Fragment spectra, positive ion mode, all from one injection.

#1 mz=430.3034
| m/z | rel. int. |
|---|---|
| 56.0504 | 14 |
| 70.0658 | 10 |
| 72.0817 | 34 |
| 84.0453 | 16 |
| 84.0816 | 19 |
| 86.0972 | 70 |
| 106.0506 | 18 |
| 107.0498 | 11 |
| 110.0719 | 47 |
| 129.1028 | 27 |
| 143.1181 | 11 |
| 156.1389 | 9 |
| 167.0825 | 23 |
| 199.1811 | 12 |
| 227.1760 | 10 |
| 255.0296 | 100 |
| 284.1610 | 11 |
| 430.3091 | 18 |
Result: Tentative composition C20H40N5O5+. Eluted at 326 s.
Peak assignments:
- 430.3091 = C20H40N5O5+ (precursor)
- 284.1610 = C13H22N3O4+
- 227.1760 = C12H23N2O2+
- 199.1811 = C11H23N2O+
- 167.0825 = C8H11N2O2+
- 156.1389 = C9H18NO+
- 143.1181 = C7H15N2O+
- 129.1028 = C6H13N2O+
- 110.0719 = C5H8N3+
- 107.0498 = C7H7O+
- 106.0506 = C3H8NO3+
- 86.0972 = C5H12N+
- 84.0816 = C5H10N+
- 84.0453 = C4H6NO+
- 72.0817 = C4H10N+
- 70.0658 = C4H8N+
- 56.0504 = C3H6N+

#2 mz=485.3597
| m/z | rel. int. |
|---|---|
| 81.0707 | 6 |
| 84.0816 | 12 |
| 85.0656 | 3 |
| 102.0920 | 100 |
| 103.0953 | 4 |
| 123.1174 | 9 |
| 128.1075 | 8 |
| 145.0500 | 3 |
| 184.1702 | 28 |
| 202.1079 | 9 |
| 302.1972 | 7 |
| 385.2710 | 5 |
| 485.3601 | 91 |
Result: [M+H]+ of C26H48N2O6; a weak lead is CC1(C)CC(OC(=O)CCC(=O)OC2CC(C)(C)N(CCO)C(C)(C)C2)CC(C)(C)N1CCO or something close to it. Likely class: Piperidines. Eluted at 326 s.
Peak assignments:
- 485.3601 = C26H49N2O6+ (precursor)
- 385.2710 = C20H37N2O5+
- 302.1972 = C15H28NO5+
- 202.1079 = C9H16NO4+
- 184.1702 = C11H22NO+
- 128.1075 = C7H14NO+
- 123.1174 = C9H15+
- 102.0920 = C5H12NO+
- 84.0816 = C5H10N+
- 81.0707 = C6H9+
Structure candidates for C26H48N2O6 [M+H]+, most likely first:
- CC1(C)CC(OC(=O)CCC(=O)OC2CC(C)(C)N(CCO)C(C)(C)C2)CC(C)(C)N1CCO, p=0.30
- CCON1C(C)(C)CC(OC(=O)CCC(=O)OC2CC(C)(C)N(OCC)C(C)(C)C2)CC1(C)C, p=0.03
- CC1(C)CC(O)CC(C)(C)N1CCOC(=O)CCC(=O)OC1CC(C)(C)N(CCO)C(C)(C)C1 (in silico), p=0.03
- CC(O)N1C(C)(C)CC(OC(=O)CCC(=O)OC2CC(C)(C)N(C(C)O)C(C)(C)C2)CC1(C)C, p=0.03
- not listed, p=0.61

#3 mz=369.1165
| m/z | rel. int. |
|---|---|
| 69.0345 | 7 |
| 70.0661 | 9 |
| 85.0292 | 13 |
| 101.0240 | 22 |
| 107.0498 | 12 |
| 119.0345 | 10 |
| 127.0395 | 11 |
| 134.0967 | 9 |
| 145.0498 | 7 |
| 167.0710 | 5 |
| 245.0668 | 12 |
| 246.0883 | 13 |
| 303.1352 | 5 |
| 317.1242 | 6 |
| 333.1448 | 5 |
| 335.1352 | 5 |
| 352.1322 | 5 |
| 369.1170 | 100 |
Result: Fragments with one fitting formula: 134.0967 C9H12N+, 127.0395 C6H7O3+, 119.0345 C4H7O4+, 107.0498 C7H7O+, 101.0240 C4H5O3+, 85.0292 C4H5O2+. Eluted at 327 s.

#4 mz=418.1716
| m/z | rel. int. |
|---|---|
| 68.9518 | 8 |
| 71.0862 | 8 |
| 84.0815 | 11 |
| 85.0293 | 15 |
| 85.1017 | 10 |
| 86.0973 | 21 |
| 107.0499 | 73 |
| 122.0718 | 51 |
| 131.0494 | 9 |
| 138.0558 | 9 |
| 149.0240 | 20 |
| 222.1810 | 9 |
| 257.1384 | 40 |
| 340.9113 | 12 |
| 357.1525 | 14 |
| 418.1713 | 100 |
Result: Fragments with one fitting formula: 138.0558 C7H8NO2+, 131.0494 C9H7O+, 122.0718 C6H8N3+, 107.0499 C7H7O+, 86.0973 C5H12N+, 85.1017 C6H13+, 85.0293 C4H5O2+, 84.0815 C5H10N+, 71.0862 C5H11+. Eluted at 327 s.

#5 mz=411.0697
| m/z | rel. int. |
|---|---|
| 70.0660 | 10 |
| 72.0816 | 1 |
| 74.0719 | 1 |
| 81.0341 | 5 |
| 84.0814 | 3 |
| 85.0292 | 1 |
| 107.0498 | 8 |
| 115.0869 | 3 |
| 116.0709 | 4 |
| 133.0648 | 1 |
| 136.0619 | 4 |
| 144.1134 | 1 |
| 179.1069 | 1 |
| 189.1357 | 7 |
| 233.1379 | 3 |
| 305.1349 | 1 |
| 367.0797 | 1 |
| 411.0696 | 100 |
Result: Fragments with one fitting formula: 144.1134 C6H14N3O+, 116.0709 C5H10NO2+, 115.0869 C5H11N2O+, 107.0498 C7H7O+, 85.0292 C4H5O2+, 84.0814 C5H10N+, 81.0341 C5H5O+, 74.0719 C2H8N3+, 72.0816 C4H10N+, 70.0660 C4H8N+. Eluted at 327 s.

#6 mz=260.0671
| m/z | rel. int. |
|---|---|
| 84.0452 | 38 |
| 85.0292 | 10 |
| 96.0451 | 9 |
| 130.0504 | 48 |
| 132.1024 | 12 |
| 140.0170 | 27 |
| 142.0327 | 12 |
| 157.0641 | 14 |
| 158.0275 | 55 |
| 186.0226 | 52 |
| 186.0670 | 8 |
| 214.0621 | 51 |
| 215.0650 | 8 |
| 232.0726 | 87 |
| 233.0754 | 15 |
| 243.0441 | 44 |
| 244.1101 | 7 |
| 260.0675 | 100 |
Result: Ion C12H10N3O4+, likely [M+H]+ of C12H9N3O4; structure open. Eluted at 327 s.

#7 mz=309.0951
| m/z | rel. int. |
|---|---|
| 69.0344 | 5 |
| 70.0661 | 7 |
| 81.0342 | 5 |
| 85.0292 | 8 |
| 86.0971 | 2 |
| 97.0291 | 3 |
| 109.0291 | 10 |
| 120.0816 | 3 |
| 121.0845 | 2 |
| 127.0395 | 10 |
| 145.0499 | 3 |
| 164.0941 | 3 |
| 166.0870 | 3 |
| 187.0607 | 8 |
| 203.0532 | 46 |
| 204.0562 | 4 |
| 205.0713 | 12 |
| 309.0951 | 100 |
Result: Fragments with one fitting formula: 164.0941 C7H10N5+, 127.0395 C6H7O3+, 120.0816 C8H10N+, 109.0291 C6H5O2+, 97.0291 C5H5O2+, 86.0971 C5H12N+, 85.0292 C4H5O2+, 81.0342 C5H5O+, 69.0344 C4H5O+. Eluted at 327 s.

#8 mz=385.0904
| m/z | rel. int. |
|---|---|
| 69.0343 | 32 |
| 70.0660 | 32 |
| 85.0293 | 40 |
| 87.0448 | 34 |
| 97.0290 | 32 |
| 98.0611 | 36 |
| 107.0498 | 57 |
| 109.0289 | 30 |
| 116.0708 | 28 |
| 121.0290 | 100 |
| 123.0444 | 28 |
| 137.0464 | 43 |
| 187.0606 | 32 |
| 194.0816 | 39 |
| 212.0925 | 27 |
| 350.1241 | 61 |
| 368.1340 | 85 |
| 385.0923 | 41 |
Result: Fragments with one fitting formula: 137.0464 C5H5N4O+, 123.0444 C7H7O2+, 116.0708 C5H10NO2+, 109.0289 C6H5O2+, 107.0498 C7H7O+, 98.0611 C5H8NO+, 97.0290 C5H5O2+, 87.0448 C4H7O2+, 85.0293 C4H5O2+, 70.0660 C4H8N+, 69.0343 C4H5O+. Eluted at 328 s.

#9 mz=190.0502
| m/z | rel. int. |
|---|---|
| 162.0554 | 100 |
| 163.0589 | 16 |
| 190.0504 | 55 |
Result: [M+H]+ of C10H7NO3; best candidate, uncertain: Kynurenic acid, O=C(O)c1cc(=O)c2ccccc2[nH]1. Eluted at 329 s.
Peak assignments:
- 190.0504 = C10H8NO3+ (precursor)
- 162.0554 = C9H8NO2+
Structure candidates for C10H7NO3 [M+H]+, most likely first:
- Kynurenic acid, O=C(O)c1cc(=O)c2ccccc2[nH]1, p=0.65
- 8-hydroxy-2-quinolinecarboxylic acid, O=C(O)c1ccc2cccc(O)c2n1, p=0.05
- not listed, p=0.30

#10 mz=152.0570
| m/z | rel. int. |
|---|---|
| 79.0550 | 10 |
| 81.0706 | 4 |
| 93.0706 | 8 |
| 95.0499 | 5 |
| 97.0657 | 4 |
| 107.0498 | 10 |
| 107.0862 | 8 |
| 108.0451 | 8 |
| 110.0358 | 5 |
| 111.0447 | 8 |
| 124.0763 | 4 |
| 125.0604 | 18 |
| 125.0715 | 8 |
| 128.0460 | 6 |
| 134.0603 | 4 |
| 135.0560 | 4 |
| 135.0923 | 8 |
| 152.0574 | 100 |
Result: Tentative composition C5H6N5O+. Eluted at 329 s.

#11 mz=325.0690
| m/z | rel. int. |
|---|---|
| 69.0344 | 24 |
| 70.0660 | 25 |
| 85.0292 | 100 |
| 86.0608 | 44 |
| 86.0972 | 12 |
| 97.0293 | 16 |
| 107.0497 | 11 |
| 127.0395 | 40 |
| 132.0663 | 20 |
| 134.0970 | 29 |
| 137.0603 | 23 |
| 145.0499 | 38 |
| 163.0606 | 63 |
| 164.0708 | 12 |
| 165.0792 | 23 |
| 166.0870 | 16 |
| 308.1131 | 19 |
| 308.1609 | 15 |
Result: Fragments with one fitting formula: 134.0970 C9H12N+, 132.0663 C5H10NO3+, 127.0395 C6H7O3+, 107.0497 C7H7O+, 97.0293 C5H5O2+, 86.0972 C5H12N+, 86.0608 C4H8NO+, 85.0292 C4H5O2+. Eluted at 329 s.

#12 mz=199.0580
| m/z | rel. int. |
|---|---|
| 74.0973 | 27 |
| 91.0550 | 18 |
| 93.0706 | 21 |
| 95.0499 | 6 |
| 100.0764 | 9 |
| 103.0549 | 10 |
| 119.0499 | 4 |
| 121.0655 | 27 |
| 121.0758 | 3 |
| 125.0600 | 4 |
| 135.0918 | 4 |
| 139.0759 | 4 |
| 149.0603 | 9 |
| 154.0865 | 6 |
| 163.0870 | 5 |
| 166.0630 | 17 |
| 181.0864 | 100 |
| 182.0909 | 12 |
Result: No annotation. Eluted at 329 s.

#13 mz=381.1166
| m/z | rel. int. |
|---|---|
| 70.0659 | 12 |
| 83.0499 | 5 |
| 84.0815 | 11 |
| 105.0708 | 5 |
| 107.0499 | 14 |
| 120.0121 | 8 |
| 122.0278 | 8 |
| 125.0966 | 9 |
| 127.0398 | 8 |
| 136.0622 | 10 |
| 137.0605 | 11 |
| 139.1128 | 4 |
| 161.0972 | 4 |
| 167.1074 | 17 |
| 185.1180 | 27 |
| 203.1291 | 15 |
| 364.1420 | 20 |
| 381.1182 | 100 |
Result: Fragments with one fitting formula: 139.1128 C9H15O+, 137.0605 C8H9O2+, 136.0622 C5H6N5+, 127.0398 C6H7O3+, 125.0966 C8H13O+, 107.0499 C7H7O+, 105.0708 C8H9+, 84.0815 C5H10N+, 83.0499 C5H7O+, 70.0659 C4H8N+. Eluted at 330 s.

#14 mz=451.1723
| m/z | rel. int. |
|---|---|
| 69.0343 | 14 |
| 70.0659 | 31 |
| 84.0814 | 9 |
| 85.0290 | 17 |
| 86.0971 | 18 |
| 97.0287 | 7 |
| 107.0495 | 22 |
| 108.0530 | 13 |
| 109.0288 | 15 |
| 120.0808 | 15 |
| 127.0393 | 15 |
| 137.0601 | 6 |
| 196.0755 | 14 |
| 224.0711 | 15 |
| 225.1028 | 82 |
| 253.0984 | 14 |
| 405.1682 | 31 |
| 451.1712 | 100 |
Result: Tentative composition C21H27N2O9+. Eluted at 330 s.
Peak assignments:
- 451.1712 = C21H27N2O9+ (precursor)
- 405.1682 = C20H25N2O7+
- 253.0984 = C15H13N2O2+
- 225.1028 = C14H13N2O+
- 224.0711 = C14H10NO2+
- 137.0601 = C8H9O2+
- 127.0393 = C6H7O3+
- 120.0808 = C8H10N+
- 109.0288 = C6H5O2+
- 107.0495 = C7H7O+
- 97.0287 = C5H5O2+
- 86.0971 = C5H12N+
- 85.0290 = C4H5O2+
- 84.0814 = C5H10N+
- 70.0659 = C4H8N+
- 69.0343 = C4H5O+

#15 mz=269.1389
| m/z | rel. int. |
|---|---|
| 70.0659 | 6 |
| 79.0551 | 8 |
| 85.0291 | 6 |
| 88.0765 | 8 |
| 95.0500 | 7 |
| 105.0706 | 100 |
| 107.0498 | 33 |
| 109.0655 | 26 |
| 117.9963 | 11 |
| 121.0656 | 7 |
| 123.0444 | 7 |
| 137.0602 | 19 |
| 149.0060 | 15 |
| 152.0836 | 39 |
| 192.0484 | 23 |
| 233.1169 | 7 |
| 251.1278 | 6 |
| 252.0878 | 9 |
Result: Ion C14H21O5+, likely [M+H]+ of C14H20O5; structure open. Eluted at 330 s.
Peak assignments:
- 152.0836 = C9H12O2+•
- 137.0602 = C8H9O2+
- 123.0444 = C7H7O2+
- 121.0656 = C8H9O+
- 109.0655 = C7H9O+
- 107.0498 = C7H7O+
- 105.0706 = C8H9+
- 95.0500 = C6H7O+
- 85.0291 = C4H5O2+
- 79.0551 = C6H7+

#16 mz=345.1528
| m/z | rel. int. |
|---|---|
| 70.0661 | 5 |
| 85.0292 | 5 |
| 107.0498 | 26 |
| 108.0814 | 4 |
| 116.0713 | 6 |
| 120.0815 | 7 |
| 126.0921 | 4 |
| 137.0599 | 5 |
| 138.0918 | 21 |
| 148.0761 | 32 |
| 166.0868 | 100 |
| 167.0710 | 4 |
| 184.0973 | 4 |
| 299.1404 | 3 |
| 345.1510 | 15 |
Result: Tentative composition C14H26NaO8+. The call may need more than this one scan. Much of the strong signal is not assigned to this ion. Eluted at 330 s.

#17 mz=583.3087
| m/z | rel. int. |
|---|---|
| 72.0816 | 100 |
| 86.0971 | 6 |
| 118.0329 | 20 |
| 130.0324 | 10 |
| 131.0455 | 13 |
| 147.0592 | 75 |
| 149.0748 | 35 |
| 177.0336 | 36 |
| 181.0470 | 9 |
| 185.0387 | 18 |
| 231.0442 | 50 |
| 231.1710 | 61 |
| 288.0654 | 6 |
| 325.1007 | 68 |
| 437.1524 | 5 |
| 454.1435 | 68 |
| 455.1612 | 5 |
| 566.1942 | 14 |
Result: Fragments with one fitting formula: 86.0971 C5H12N+, 72.0816 C4H10N+. Eluted at 331 s.

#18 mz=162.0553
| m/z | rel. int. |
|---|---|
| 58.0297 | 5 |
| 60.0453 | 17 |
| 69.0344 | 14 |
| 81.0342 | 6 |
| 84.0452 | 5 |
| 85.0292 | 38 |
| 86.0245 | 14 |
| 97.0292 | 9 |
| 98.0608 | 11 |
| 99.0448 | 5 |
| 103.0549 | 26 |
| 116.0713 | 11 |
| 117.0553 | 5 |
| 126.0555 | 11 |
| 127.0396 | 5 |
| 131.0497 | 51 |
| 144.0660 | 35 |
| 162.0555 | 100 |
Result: Tentative composition C9H8NO2+. Eluted at 331 s.

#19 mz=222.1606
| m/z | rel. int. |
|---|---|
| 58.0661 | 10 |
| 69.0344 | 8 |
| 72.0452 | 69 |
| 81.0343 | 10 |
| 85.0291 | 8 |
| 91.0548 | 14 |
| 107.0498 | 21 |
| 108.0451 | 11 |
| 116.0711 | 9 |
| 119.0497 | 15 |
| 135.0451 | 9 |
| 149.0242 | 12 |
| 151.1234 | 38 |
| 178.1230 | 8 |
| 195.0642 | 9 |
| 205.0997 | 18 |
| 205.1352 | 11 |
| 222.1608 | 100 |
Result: Tentative composition C12H20N3O+. A better scan would help confirm this. Eluted at 332 s.
Peak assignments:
- 222.1608 = C12H20N3O+ (precursor)
- 205.1352 = C12H17N2O+
- 178.1230 = C11H16NO+
- 151.1234 = C9H15N2+
- 119.0497 = C8H7O+
- 108.0451 = C6H6NO+
- 107.0498 = C7H7O+
- 91.0548 = C7H7+
- 81.0343 = C5H5O+
- 72.0452 = C3H6NO+
- 69.0344 = C4H5O+
- 58.0661 = C3H8N+

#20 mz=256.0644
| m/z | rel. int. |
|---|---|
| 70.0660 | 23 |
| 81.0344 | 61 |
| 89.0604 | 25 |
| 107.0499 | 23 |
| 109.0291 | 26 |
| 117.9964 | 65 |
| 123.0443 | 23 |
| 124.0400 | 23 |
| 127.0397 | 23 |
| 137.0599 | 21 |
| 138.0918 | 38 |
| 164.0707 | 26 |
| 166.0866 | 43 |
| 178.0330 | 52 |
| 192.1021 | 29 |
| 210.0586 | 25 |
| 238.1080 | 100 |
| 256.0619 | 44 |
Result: Ion C11H14NO4S+, likely [M+H]+ of C11H13NO4S; structure open. Eluted at 332 s.
Peak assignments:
- 210.0586 = C10H12NO2S+
- 192.1021 = C11H14NO2+
- 178.0330 = C9H8NOS+
- 166.0866 = C9H12NO2+
- 164.0707 = C9H10NO2+
- 138.0918 = C8H12NO+
- 137.0599 = C8H9O2+
- 127.0397 = C6H7O3+
- 124.0400 = C6H6NO2+
- 123.0443 = C7H7O2+
- 117.9964 = C3H4NO2S+
- 109.0291 = C6H5O2+
- 107.0499 = C7H7O+
- 89.0604 = C4H9O2+
- 81.0344 = C5H5O+
- 70.0660 = C4H8N+

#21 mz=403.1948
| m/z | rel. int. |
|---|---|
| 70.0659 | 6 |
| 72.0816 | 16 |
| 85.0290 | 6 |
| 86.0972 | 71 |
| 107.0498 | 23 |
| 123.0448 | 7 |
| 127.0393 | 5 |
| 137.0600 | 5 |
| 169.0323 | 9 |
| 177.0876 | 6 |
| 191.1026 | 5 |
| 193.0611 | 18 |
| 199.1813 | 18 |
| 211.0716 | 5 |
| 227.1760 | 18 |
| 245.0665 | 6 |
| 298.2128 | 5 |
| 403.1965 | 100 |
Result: Fragments with one fitting formula: 127.0393 C6H7O3+, 123.0448 C7H7O2+, 107.0498 C7H7O+, 86.0972 C5H12N+, 85.0290 C4H5O2+, 72.0816 C4H10N+, 70.0659 C4H8N+. Eluted at 332 s.

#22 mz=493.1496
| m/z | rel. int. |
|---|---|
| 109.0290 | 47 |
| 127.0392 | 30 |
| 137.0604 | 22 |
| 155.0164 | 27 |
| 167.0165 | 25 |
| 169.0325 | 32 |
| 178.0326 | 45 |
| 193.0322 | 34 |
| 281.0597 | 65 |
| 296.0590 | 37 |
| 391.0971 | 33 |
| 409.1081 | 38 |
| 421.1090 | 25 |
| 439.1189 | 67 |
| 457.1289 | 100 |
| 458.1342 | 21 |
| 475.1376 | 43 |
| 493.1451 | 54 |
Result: Precursor loses 2 H2O to 457.1289, 3 H2O to 439.1189. Fragments with one fitting formula: 137.0604 C8H9O2+, 127.0392 C6H7O3+, 109.0290 C6H5O2+. Eluted at 333 s.

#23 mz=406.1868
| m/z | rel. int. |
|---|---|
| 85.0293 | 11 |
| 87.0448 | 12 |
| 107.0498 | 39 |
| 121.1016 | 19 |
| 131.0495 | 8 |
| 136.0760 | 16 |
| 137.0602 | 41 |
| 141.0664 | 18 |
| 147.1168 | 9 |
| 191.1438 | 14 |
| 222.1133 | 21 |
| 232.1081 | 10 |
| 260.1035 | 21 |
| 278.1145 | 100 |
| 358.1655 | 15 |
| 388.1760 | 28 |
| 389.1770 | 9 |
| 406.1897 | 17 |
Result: Fragments with one fitting formula: 141.0664 C6H9N2O2+, 136.0760 C8H10NO+, 131.0495 C9H7O+, 121.1016 C9H13+, 107.0498 C7H7O+, 87.0448 C4H7O2+, 85.0293 C4H5O2+. Eluted at 333 s.

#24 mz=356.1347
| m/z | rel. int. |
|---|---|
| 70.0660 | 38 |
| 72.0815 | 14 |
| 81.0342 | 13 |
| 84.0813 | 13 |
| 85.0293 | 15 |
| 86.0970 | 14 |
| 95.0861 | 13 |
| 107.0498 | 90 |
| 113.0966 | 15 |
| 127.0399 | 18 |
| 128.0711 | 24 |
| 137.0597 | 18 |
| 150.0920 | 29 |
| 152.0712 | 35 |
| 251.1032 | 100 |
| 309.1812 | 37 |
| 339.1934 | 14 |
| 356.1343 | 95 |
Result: Ion C16H22NO8+, likely [M+H]+ of C16H21NO8; structure open. Eluted at 333 s.
Peak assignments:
- 356.1343 = C16H22NO8+ (precursor)
- 152.0712 = C8H10NO2+
- 150.0920 = C9H12NO+
- 137.0597 = C8H9O2+
- 128.0711 = C6H10NO2+
- 127.0399 = C6H7O3+
- 113.0966 = C7H13O+
- 107.0498 = C7H7O+
- 95.0861 = C7H11+
- 86.0970 = C5H12N+
- 85.0293 = C4H5O2+
- 84.0813 = C5H10N+
- 81.0342 = C5H5O+
- 72.0815 = C4H10N+
- 70.0660 = C4H8N+

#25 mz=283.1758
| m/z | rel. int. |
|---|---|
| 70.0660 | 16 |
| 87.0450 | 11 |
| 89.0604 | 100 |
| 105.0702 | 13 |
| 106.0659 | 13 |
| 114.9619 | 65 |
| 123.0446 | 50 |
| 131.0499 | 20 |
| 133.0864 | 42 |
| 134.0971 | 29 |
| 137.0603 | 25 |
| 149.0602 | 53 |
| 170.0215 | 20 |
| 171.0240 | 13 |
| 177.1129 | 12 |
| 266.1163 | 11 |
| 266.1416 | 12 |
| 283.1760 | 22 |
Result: Fragments with one fitting formula: 134.0971 C9H12N+, 133.0864 C6H13O3+, 106.0659 C7H8N+, 89.0604 C4H9O2+, 70.0660 C4H8N+. Eluted at 334 s.

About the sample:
Sample origin: Cyrtopodium glutiniferum
Mass spectrometer: Q Exactive Plus
Study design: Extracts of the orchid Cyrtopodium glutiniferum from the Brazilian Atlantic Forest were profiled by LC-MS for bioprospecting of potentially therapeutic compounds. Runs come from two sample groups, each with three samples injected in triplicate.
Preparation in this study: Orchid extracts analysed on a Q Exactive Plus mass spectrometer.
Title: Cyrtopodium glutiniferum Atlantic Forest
